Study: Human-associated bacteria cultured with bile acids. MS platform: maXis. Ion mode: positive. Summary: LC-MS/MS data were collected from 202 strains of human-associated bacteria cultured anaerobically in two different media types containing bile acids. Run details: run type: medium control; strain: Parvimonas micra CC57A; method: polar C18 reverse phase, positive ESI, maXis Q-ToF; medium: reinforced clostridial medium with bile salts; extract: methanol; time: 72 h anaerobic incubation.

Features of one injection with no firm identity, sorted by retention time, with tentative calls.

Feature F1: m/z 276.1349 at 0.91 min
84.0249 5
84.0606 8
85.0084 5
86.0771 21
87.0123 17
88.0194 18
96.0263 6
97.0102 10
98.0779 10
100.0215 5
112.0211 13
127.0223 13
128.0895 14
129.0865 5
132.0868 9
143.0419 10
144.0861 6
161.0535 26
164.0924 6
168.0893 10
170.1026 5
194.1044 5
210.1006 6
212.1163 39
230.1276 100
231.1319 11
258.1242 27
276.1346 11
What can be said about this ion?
Mass differences fit H2O to 258.1242. Formula candidates: C14H18N3O3+ (score 0.40, explains 34%). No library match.

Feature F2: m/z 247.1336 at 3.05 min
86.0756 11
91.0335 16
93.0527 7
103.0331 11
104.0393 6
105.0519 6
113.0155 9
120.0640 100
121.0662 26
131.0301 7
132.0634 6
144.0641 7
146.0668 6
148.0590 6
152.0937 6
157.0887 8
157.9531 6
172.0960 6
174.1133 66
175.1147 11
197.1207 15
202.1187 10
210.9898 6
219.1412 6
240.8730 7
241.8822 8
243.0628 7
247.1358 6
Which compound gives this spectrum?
No confident formula. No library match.

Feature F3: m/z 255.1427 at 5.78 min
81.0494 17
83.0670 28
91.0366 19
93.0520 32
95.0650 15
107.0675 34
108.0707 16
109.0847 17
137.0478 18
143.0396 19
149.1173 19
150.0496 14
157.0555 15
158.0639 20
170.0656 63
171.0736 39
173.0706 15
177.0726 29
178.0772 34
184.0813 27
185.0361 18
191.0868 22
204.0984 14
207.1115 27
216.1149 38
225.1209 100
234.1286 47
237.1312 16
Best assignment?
Mass differences fit H2O to 237.1312, C6H10O4 to 109.0847. Small ions: 149.1173 C7H17O3+. No confident formula. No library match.

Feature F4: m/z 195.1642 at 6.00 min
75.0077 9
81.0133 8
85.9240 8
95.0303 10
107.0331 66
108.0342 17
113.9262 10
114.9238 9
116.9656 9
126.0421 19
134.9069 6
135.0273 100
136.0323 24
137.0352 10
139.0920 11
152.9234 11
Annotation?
No confident formula. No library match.
